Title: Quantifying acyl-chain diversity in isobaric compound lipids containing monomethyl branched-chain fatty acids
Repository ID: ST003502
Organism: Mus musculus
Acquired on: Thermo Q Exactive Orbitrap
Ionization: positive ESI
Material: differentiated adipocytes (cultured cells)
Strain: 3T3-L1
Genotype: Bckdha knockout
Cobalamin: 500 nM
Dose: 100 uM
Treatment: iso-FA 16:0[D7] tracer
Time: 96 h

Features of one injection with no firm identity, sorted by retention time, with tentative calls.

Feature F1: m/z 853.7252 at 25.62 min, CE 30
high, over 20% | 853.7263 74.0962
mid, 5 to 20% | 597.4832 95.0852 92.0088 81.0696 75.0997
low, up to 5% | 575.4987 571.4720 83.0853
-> The ion is C53H98NaO6+. Some main peaks are unassigned, so the spectrum may be mixed.

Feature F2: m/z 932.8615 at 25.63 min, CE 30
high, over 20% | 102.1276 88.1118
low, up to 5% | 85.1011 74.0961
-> Ion formula probably C59H114NO6+. Estimated probability 0.80.
Annotated peaks: m/z 85.1011 C6H13+

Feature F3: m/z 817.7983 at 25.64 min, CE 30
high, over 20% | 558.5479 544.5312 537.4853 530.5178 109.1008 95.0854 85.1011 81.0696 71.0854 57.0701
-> Small ions: 109.1008 C8H13+, 95.0854 C7H11+, 85.1011 C6H13+, 81.0696 C6H9+, 71.0854 C5H11+, 57.0701 C4H9+. No formula scored well. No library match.

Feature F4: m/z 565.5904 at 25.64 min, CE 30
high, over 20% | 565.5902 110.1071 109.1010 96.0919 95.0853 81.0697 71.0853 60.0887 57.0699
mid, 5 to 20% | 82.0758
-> Small ions: 109.1010 C8H13+, 95.0853 C7H11+, 81.0697 C6H9+, 71.0853 C5H11+, 57.0699 C4H9+. No formula scored well. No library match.

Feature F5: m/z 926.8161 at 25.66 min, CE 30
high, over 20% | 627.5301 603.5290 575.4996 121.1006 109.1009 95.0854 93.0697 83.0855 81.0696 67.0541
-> The ion is C59H108NO6+. Class: Glycerolipids. Estimated probability 1.00.
Annotated peaks: m/z 121.1006 C9H13+; m/z 109.1009 C8H13+; m/z 95.0854 C7H11+; m/z 93.0697 C7H9+; m/z 83.0855 C6H11+; m/z 81.0696 C6H9+; m/z 67.0541 C5H7+

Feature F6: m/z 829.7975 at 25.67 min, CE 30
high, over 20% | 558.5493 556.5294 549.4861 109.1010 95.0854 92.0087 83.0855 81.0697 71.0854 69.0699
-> Small ions: 109.1010 C8H13+, 95.0854 C7H11+, 83.0855 C6H11+, 81.0697 C6H9+, 71.0854 C5H11+, 69.0699 C5H9+. No formula scored well. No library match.

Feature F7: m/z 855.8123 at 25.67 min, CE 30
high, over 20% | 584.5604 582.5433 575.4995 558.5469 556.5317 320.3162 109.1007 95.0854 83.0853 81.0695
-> Small ions: 109.1007 C8H13+, 95.0854 C7H11+, 83.0853 C6H11+, 81.0695 C6H9+. No formula scored well. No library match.

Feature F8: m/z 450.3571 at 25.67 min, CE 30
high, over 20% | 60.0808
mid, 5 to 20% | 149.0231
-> The ion is C27H48NO4+. This scan alone may not settle the call. Estimated probability 0.95.
Annotated peaks: m/z 149.0231 C8H5O3+; m/z 60.0808 C3H10N+

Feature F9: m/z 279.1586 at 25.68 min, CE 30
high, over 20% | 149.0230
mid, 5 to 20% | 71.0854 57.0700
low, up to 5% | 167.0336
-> Tentatively MEHP, CCCCC(CC)COC(=O)c1ccccc1C(=O)O (C16H22O4, [M+H]+). Estimated probability 0.67.
Chance of each structure for C16H22O4 [M+H]+: 0.67 MEHP, CCCCC(CC)COC(=O)c1ccccc1C(=O)O; 0.04 Octyl hydrogen phthalate, CCCCCCCCOC(=O)c1ccccc1C(=O)O; 0.29 none of these
Annotated peaks: m/z 149.0230 C8H5O3+; m/z 71.0854 C5H11+; m/z 57.0700 C4H9+

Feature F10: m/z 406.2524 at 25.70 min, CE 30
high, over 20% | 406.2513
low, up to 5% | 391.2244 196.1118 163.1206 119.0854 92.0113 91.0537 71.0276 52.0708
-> Tentatively diAMS, CC(C)(c1ccccc1)c1ccc(Nc2ccc(C(C)(C)c3ccccc3)cc2)cc1 (C30H31N, [M+H]+). Estimated probability 0.68.
Chance of each structure for C30H31N [M+H]+: 0.68 diAMS, CC(C)(c1ccccc1)c1ccc(Nc2ccc(C(C)(C)c3ccccc3)cc2)cc1; 0.32 none of these
Annotated peaks: m/z 406.2513 C30H32N+ (precursor); m/z 196.1118 C14H14N+; m/z 119.0854 C9H11+; m/z 91.0537 C7H7+

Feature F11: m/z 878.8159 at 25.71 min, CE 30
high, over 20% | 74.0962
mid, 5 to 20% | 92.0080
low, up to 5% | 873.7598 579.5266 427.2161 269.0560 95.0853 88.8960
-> The ion is C55H108NO6+. This scan alone may not settle the call. Estimated probability 0.91.
Annotated peaks: m/z 95.0853 C7H11+

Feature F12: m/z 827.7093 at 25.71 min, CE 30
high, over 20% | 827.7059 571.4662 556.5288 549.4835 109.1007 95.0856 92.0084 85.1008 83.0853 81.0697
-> Ion C51H96NaO6+, likely [M+Na]+ of C51H96O6; structure open. Class: Glycerolipids. Estimated probability 0.93.
Annotated peaks: m/z 827.7059 C51H96NaO6+ (precursor); m/z 571.4662 C35H64NaO4+; m/z 549.4835 C33H66NaO4+; m/z 109.1007 C8H13+; m/z 95.0856 C7H11+; m/z 85.1008 C6H13+; m/z 83.0853 C6H11+; m/z 81.0697 C6H9+

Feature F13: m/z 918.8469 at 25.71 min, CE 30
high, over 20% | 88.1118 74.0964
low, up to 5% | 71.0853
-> Ion formula probably C58H112NO6+. Estimated probability 0.83.

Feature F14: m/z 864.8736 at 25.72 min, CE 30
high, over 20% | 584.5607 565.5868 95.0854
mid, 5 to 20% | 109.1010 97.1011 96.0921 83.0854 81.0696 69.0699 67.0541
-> Small ions: 109.1010 C8H13+, 97.1011 C7H13+, 95.0854 C7H11+, 83.0854 C6H11+, 81.0696 C6H9+, 69.0699 C5H9+, 67.0541 C5H7+. No formula scored well. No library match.

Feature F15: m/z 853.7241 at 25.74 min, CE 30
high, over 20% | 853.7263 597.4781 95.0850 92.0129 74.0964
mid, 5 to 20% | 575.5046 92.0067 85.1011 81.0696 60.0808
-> The ion is C53H98NaO6+. This scan alone may not settle the call.

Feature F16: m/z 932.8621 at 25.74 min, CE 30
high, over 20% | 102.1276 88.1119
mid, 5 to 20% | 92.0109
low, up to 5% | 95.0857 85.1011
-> Ion formula probably C59H114NO6+. Estimated probability 0.83.

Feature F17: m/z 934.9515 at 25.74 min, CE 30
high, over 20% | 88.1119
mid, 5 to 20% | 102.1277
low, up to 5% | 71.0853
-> Small ions: 102.1277 C6H16N+, 88.1119 C5H14N+. No formula scored well. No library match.

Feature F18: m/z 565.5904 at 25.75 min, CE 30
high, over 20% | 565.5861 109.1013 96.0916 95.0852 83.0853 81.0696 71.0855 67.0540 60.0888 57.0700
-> Small ions: 109.1013 C8H13+, 95.0852 C7H11+, 83.0853 C6H11+, 81.0696 C6H9+, 71.0855 C5H11+, 67.0540 C5H7+, 57.0700 C4H9+. Formula candidates: C38H77O2+ 0.35. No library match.

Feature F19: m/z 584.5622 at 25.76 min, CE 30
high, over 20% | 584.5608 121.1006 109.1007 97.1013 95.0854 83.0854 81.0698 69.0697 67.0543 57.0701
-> Small ions: 121.1006 C9H13+, 109.1007 C8H13+, 97.1013 C7H13+, 95.0854 C7H11+, 83.0854 C6H11+, 81.0698 C6H9+, 69.0697 C5H9+, 67.0543 C5H7+, 57.0701 C4H9+. Formula candidates: C36H74NO4+ 0.49. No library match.

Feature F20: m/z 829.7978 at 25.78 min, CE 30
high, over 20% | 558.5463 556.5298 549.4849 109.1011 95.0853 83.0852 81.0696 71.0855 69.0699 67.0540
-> Small ions: 109.1011 C8H13+, 95.0853 C7H11+, 83.0852 C6H11+, 81.0696 C6H9+, 71.0855 C5H11+, 69.0699 C5H9+, 67.0540 C5H7+. No formula scored well. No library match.

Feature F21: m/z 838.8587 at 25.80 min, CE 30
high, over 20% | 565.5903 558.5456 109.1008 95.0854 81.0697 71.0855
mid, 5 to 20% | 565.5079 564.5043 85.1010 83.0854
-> Small ions: 109.1008 C8H13+, 95.0854 C7H11+, 85.1010 C6H13+, 83.0854 C6H11+, 81.0697 C6H9+, 71.0855 C5H11+. No formula scored well. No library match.

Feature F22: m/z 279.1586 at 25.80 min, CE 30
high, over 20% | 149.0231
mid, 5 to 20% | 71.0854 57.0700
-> Tentatively MEHP, CCCCC(CC)COC(=O)c1ccccc1C(=O)O (C16H22O4, [M+H]+). Class: Benzene and substituted derivatives. Estimated probability 0.66.
Chance of each structure for C16H22O4 [M+H]+: 0.66 MEHP, CCCCC(CC)COC(=O)c1ccccc1C(=O)O; 0.04 Octyl hydrogen phthalate, CCCCCCCCOC(=O)c1ccccc1C(=O)O; 0.30 none of these
Annotated peaks: m/z 149.0231 C8H5O3+; m/z 71.0854 C5H11+; m/z 57.0700 C4H9+

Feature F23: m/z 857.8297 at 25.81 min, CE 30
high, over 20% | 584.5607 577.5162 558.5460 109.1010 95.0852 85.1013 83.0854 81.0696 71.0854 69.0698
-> Small ions: 109.1010 C8H13+, 95.0852 C7H11+, 85.1013 C6H13+, 83.0854 C6H11+, 81.0696 C6H9+, 71.0854 C5H11+, 69.0698 C5H9+. No formula scored well. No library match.

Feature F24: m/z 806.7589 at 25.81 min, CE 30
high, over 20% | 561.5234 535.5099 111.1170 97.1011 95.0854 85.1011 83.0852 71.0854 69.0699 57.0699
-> Ion C51H100NO5+, likely [M+NH4]+ of C51H96O5; structure open. Estimated probability 0.89.
Annotated peaks: m/z 561.5234 C37H69O3+; m/z 111.1170 C8H15+; m/z 97.1011 C7H13+; m/z 95.0854 C7H11+; m/z 85.1011 C6H13+; m/z 83.0852 C6H11+; m/z 71.0854 C5H11+; m/z 69.0699 C5H9+; m/z 57.0699 C4H9+

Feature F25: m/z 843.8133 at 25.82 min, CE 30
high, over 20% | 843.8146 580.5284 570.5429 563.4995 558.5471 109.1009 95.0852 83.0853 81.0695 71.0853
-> Small ions: 109.1009 C8H13+, 95.0852 C7H11+, 83.0853 C6H11+, 81.0695 C6H9+, 71.0853 C5H11+. No formula scored well. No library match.

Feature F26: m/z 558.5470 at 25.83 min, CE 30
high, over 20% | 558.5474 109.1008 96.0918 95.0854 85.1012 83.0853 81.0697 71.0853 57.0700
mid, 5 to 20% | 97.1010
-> Small ions: 109.1008 C8H13+, 97.1010 C7H13+, 95.0854 C7H11+, 85.1012 C6H13+, 83.0853 C6H11+, 81.0697 C6H9+, 71.0853 C5H11+, 57.0700 C4H9+. Formula candidates: C34H72NO4+ 0.23. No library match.

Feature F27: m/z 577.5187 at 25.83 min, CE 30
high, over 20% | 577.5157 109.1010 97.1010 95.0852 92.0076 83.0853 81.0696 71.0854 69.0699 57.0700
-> The ion is C37H69O4+. Estimated probability 1.00.
Annotated peaks: m/z 577.5157 C37H69O4+ (precursor); m/z 109.1010 C8H13+; m/z 97.1010 C7H13+; m/z 95.0852 C7H11+; m/z 83.0853 C6H11+; m/z 81.0696 C6H9+; m/z 71.0854 C5H11+; m/z 69.0699 C5H9+; m/z 57.0700 C4H9+

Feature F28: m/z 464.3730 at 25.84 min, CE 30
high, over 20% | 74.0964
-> Ion formula probably C28H50NO4+. Estimated probability 0.78.
Annotated peaks: m/z 74.0964 C4H12N+

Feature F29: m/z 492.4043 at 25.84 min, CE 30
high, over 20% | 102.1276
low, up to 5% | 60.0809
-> Ion formula probably C30H54NO4+. Estimated probability 0.81.

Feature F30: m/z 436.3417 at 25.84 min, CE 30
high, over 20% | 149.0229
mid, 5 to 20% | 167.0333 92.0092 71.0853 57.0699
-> Ion C26H46NO4+, likely [M+NH4]+ of C26H42O4; structure open. Estimated probability 0.92.
Chance of each structure for C26H42O4 [M+NH4]+: 0.11 Dinonyl phthalate, CCCCCCCCCOC(=O)c1ccccc1C(=O)OCCCCCCCCC; 0.05 Octyl decyl phthalate, CCCCCCCCCCOC(=O)c1ccccc1C(=O)OCCCCCCCC; 0.04 1-O-heptyl 2-O-undecyl benzene-1,2-dicarboxylate, CCCCCCCCCCCOC(=O)c1ccccc1C(=O)OCCCCCCC; 0.03 bis(2-ethylheptyl) benzene-1,2-dicarboxylate, CCCCCC(CC)COC(=O)c1ccccc1C(=O)OCC(CC)CCCCC; 0.77 none of these
Annotated peaks: m/z 167.0333 C8H7O4+; m/z 149.0229 C8H5O3+; m/z 71.0853 C5H11+; m/z 57.0699 C4H9+

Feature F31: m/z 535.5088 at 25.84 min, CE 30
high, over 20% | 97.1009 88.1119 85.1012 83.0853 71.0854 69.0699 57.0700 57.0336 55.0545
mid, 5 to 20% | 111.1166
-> Small ions: 111.1166 C8H15+, 97.1009 C7H13+, 88.1119 C5H14N+, 85.1012 C6H13+, 83.0853 C6H11+, 71.0854 C5H11+, 69.0699 C5H9+, 57.0700 C4H9+, 57.0336 C3H5O+, 55.0545 C4H7+. No formula scored well. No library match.

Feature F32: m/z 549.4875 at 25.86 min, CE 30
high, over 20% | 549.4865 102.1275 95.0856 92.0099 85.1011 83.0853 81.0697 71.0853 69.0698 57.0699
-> Ion C35H65O4+, likely [M+H-H2O]+ of C35H66O5; structure open. This scan alone may not settle the call. Estimated probability 0.90.
Annotated peaks: m/z 549.4865 C35H65O4+ (precursor); m/z 95.0856 C7H11+; m/z 85.1011 C6H13+; m/z 83.0853 C6H11+; m/z 81.0697 C6H9+; m/z 71.0853 C5H11+; m/z 69.0698 C5H9+; m/z 57.0699 C4H9+

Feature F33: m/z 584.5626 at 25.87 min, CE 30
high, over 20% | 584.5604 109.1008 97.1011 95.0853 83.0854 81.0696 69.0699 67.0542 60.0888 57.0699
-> Small ions: 109.1008 C8H13+, 97.1011 C7H13+, 95.0853 C7H11+, 83.0854 C6H11+, 81.0696 C6H9+, 69.0699 C5H9+, 67.0542 C5H7+, 57.0699 C4H9+. Formula candidates: C36H74NO4+ 0.37. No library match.

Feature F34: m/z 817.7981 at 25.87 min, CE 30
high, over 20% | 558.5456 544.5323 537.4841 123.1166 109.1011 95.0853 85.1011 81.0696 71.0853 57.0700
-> Small ions: 123.1166 C9H15+, 109.1011 C8H13+, 95.0853 C7H11+, 85.1011 C6H13+, 81.0696 C6H9+, 71.0853 C5H11+, 57.0700 C4H9+. No formula scored well. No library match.
